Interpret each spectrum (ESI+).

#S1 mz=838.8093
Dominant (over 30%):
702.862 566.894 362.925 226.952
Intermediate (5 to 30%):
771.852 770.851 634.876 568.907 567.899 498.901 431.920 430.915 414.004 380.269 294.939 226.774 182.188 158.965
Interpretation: Likely salt cluster ion: C9H11N2O25Na11K+. Eluted at 12.4 min.

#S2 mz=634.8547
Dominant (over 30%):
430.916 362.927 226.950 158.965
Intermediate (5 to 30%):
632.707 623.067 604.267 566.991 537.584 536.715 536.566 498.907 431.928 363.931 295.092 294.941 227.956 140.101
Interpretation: Likely inorganic or metal-containing ion. Eluted at 12.4 min.

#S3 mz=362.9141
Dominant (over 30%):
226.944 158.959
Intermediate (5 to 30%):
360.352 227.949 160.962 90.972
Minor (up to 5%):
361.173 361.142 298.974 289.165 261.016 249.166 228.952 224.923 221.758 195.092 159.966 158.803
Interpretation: Likely inorganic or metal-containing ion. A better scan would help confirm this. Eluted at 12.5 min.

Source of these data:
Sample origin: Cyanobacteria
MS platform: maXis
Preparation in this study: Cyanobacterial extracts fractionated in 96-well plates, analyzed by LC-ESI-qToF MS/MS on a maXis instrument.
Method: LC-ESI-qToF MS/MS, maXis
Dataset: Cyanobacteria
